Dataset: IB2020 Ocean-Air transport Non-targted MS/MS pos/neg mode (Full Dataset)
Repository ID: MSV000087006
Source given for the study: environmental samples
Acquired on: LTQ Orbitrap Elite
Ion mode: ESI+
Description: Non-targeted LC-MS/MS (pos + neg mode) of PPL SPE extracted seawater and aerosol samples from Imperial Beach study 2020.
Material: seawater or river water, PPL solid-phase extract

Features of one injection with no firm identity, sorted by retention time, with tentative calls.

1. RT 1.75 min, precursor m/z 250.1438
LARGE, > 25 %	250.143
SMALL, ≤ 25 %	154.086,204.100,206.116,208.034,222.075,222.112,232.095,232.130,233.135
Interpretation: The ion is C14H20NO3+. This scan alone may not settle the call.

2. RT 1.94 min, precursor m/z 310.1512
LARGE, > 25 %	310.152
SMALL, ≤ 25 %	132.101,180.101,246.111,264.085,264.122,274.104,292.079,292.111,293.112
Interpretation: Likely metal adduct ion.

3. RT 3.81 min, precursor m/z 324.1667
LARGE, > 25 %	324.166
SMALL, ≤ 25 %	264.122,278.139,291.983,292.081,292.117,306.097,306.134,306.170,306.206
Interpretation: Likely metal adduct ion.

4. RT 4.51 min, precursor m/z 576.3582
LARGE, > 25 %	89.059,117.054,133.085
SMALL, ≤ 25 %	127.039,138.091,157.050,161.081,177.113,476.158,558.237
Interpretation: Ion C25H54NO13+, likely [M+NH4]+ of C25H50O13; structure open. This scan alone may not settle the call.
Possible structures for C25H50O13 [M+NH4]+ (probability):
0.06 COC(=O)CCCOCCOCCOCCOCCOCCOCCOCCOCCOCCOCCO (in silico)
0.05 CCOC(=O)CCOCCOCCOCCOCCOCCOCCOCCOCCOCCOCCO
0.03 COCCOCCOCCOCCOCCOCCOCCOCCOCCOCCOCCC(=O)OC
0.86 other
Peaks:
89.059 C4H9O2+
117.054 C5H9O3+
127.039 C6H7O3+
133.085 C6H13O3+
157.050 C7H9O4+
177.113 C11H15NO+•

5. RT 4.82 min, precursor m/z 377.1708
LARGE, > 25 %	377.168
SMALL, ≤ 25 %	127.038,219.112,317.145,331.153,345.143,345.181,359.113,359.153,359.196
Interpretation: Losses from the precursor: CH4O to 345.143. By mass alone: 127.038 C6H7O3+.

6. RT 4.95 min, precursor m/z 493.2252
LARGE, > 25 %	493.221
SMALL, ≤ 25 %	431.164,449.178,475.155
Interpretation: The ion is C20H38NaO12+. Another ion of the same compound would help confirm this.

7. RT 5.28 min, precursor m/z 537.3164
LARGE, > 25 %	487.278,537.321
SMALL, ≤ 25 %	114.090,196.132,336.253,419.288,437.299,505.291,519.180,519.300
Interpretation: By mass alone: 114.090 C6H12NO+.

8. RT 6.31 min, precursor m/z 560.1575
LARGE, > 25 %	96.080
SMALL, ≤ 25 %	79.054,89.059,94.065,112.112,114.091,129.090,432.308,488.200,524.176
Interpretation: By mass alone: 114.091 C6H12NO+, 96.080 C6H10N+, 94.065 C6H8N+.

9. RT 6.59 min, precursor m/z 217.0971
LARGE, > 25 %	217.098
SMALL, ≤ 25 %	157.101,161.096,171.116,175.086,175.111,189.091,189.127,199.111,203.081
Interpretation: Losses from the precursor: C2H2O to 175.086. Formula candidates: C12H13N2O2+, score 0.74. Under C12H13N2O2+: assigned ions: 203.081 C11H11N2O2+, 175.086 C10H11N2O+, 161.096 C11H13O+.

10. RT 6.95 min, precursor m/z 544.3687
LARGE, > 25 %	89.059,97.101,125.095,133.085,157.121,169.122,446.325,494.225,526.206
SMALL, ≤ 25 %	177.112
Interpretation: Ion C25H54NO11+, likely [M+NH4]+ of C25H50O11; structure open. This scan alone may not settle the call.
Possible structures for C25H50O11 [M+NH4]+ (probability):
0.12 COC(=O)CCCCCCCOCCOCCOCCOCCOCCOCCOCCOCCO (in silico)
0.88 other
Peaks:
89.059 C4H9O2+
97.101 C7H13+
125.095 C8H13O+
133.085 C6H13O3+
157.121 C9H17O2+
169.122 C10H17O2+
177.112 C8H17O4+

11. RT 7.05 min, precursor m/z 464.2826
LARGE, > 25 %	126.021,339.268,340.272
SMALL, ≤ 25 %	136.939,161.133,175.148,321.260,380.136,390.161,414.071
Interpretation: Ion C26H42NO4S+, likely [M+H]+ of C26H41NO4S; structure open.
Peaks:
126.021 C2H8NO3S+
175.148 C13H19+
321.260 C21H37S+ (C5H5NO4 lost)
339.268 C24H35O+ (C2H7NO3S lost)

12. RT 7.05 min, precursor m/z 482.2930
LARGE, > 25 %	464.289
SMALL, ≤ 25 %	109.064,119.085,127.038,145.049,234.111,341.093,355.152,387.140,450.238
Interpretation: Tentative composition C26H44NO5S+. Another ion of the same compound would help confirm this.

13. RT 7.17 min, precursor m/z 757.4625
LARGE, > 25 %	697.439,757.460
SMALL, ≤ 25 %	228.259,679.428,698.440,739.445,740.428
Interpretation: Ion C42H65N2O10+, likely [M+H]+ of C42H64N2O10; structure open.
Possible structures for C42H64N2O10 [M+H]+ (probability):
0.05 CNCCNCC1(O)C2OC(=O)C=C2C2C(CC3(O)C2(C)CCC2C3(O)CC3CC(C(C)C4CCCC4)CCC4C(O)CCC2(C=O)C34OC(C)=O)C1O (in silico)
0.03 CNCCNCC1(O)C2OC(=O)C=C2C2C(CC3(OC(C)=O)C2(C)CCC2C3(O)CC3CC(C(C)C4CCCC4)CCC4C(O)CCC2(C=O)C34O)C1O (in silico)
0.03 CNCCNCC1(O)C2OC(=O)C=C2C2C(CC3(O)C2(C)CCC2C3(O)CC3CC(C(C)C4CCCC4)CCC4C(OC(C)=O)CCC2(C=O)C34O)C1O (in silico)
0.89 other
Peaks:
679.428 C40H59N2O7+ (C2H6O3 lost)
697.439 C40H61N2O8+ (C2H4O2 lost)
757.460 precursor

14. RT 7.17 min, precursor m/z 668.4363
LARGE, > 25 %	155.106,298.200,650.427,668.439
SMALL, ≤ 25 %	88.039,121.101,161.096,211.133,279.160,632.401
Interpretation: By mass alone: 155.106 C9H15O2+, 121.101 C9H13+, 88.039 C3H6NO2+.

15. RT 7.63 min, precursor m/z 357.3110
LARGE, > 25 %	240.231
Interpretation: The ion is C20H41N2O3+. This scan alone may not settle the call.
Possible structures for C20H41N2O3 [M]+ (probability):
0.10 CCCCCCCCCCCC(=O)NCCC[N+](C)(C)CC(=O)OC
0.90 other
Peaks:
240.231 C15H30NO+ (C5H11NO2 lost)
